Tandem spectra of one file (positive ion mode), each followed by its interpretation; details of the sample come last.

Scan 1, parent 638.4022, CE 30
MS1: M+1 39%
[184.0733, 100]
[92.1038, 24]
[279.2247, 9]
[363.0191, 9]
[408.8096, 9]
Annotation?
Tentative formulas, best first: C31H61NO10P+, score 0.34. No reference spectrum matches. It comes off at 105 s.

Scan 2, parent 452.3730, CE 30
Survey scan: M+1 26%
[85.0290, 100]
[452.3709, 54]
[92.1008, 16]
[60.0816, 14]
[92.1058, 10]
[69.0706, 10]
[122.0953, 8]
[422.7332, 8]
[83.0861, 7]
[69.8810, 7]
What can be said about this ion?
Tentative formulas, best first: C27H50NO4+, score 0.84. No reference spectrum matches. It comes off at 107 s.

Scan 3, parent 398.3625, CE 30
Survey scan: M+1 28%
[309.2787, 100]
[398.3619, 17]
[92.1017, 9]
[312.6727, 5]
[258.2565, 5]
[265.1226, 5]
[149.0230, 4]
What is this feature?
Best ion formula, uncertain: C24H48NO3+. It comes off at 108 s.

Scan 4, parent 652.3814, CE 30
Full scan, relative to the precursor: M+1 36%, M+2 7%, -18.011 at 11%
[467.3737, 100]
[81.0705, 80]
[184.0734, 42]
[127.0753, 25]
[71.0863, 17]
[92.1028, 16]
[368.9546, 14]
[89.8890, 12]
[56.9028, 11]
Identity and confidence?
Tentatively the lipid PS 25:1;O (C31H58NO11P, [M+H]+). It comes off at 108 s.

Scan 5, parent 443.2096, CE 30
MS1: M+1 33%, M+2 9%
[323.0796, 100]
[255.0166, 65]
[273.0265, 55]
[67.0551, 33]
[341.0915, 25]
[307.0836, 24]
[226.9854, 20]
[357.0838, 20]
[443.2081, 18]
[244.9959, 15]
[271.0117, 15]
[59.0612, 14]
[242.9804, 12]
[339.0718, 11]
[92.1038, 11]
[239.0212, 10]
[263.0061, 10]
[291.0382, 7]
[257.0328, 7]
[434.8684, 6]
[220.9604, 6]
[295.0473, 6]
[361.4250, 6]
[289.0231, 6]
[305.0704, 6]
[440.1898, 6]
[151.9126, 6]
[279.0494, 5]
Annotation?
No confident formula. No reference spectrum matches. It comes off at 110 s.

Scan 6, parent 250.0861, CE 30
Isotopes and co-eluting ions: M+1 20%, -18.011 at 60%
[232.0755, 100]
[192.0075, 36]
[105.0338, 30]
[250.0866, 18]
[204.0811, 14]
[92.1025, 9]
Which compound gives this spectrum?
Mass differences fit H2O to 232.0755, CH2O2 to 204.0811. [M+H]+ of C16H11NO2; best candidate, uncertain: 2-Cyano-3,3-diphenylacrylic acid, N#CC(C(=O)O)=C(c1ccccc1)c1ccccc1. It comes off at 112 s.
Candidates for C16H11NO2 [M+H]+, with the chance of each: 2-Cyano-3,3-diphenylacrylic acid, N#CC(C(=O)O)=C(c1ccccc1)c1ccccc1 0.54 | other 0.46

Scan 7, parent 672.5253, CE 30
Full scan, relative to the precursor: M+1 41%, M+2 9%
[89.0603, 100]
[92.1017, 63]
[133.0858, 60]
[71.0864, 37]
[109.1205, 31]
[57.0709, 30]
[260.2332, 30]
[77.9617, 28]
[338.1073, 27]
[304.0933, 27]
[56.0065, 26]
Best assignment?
Likely formula C34H70O11 ([M+NH4]+, ion C34H74NO11+). It comes off at 114 s.

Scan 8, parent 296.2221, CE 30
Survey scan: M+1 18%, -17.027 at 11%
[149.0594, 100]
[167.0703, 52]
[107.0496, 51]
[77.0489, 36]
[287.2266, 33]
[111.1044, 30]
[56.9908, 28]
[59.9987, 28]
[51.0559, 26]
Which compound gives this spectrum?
Best ion formula, uncertain: C17H30NO3+. It comes off at 114 s.

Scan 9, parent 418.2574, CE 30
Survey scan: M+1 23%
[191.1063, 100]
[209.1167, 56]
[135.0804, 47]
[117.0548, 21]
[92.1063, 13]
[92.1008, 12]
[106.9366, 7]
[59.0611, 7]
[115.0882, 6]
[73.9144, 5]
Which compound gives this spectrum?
No confident formula. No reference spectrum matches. It comes off at 121 s.

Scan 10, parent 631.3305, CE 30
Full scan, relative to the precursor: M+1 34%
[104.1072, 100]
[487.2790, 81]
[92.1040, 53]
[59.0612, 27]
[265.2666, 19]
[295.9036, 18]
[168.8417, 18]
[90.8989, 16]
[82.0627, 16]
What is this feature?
No confident formula. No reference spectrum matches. It comes off at 121 s.

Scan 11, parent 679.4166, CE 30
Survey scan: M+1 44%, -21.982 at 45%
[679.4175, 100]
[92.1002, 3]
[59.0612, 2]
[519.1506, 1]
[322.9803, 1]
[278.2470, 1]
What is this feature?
Ion formula C39H60NaO8+; adduct and structure open. Another ion of the same compound would help confirm this. It comes off at 123 s.

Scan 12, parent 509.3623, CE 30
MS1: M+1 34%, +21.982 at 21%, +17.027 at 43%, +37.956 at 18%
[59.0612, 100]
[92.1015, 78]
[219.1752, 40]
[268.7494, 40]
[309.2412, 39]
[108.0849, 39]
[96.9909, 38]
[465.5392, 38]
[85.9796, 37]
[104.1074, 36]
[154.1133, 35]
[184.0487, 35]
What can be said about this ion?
Best ion formula, uncertain: C33H49O4+. A better scan would help confirm this. Some main peaks are unassigned, so the spectrum may be mixed. It comes off at 124 s.

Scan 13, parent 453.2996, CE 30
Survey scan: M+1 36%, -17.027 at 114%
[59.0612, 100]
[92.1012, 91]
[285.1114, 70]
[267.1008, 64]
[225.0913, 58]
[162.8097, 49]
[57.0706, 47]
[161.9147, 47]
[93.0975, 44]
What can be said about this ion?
Likely formula C29H40O4 ([M+H]+, ion C29H41O4+). Some main peaks are unassigned, so the spectrum may be mixed. It comes off at 125 s.

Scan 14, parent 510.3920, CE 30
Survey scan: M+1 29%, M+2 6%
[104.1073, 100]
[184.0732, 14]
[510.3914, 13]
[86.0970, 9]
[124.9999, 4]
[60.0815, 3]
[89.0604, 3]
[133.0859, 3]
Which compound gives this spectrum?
Likely formula C26H56NO6P ([M+H]+, ion C26H57NO6P+). Likely class: Glycerophospholipids. It comes off at 127 s.

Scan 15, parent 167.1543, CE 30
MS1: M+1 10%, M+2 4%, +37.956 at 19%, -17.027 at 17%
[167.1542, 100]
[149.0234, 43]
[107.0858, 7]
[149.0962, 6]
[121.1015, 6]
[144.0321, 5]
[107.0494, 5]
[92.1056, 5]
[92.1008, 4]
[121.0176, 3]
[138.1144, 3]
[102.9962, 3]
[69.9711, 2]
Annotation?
Best ion formula, uncertain: C10H19N2+. This spectrum alone may not be enough to confirm it. It comes off at 129 s.

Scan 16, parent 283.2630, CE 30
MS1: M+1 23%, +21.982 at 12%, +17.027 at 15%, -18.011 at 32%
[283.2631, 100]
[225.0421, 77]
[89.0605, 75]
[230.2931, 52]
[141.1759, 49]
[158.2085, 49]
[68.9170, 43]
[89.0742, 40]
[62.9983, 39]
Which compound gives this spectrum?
Best ion formula, uncertain: C18H35O2+. Some main peaks are unassigned, so the spectrum may be mixed. It comes off at 131 s.

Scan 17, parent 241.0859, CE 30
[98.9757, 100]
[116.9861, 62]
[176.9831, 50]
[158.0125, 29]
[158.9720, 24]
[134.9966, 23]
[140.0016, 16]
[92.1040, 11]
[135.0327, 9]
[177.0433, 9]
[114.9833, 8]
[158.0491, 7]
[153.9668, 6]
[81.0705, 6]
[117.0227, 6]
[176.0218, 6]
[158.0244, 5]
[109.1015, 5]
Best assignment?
Likely calcium adduct ion: CaC9H17N2O3+. The spectrum may be mixed. It comes off at 132 s.

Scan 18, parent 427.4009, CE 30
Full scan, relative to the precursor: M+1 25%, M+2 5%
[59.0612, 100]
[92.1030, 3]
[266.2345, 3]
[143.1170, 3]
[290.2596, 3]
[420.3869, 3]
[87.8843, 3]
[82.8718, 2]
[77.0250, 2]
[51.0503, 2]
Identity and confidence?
Tentative formulas, best first: C24H51N4O2+, score 0.37. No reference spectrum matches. It comes off at 133 s.

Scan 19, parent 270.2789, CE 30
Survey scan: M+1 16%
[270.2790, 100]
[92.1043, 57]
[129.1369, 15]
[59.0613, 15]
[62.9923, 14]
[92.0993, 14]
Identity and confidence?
Best ion formula, uncertain: C17H36NO+. A better scan would help confirm this. It comes off at 135 s.

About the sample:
Species: Homo sapiens
MS platform: Thermo Q Exactive Orbitrap
Study design: Human CD34+ derived erythroid cells were CRISPR edited to delete GLUT1 (SLC2A1) or given a non-targeting guide, then differentiated into reticulocytes. Metabolomics and lipidomics were run to find metabolic changes from GLUT1 absence.
This injection: extract: MeOH:MeCN:H2O (5:3:2); material: cultured CD34+-derived reticulocytes; method: lipidomics, positive mode
Title: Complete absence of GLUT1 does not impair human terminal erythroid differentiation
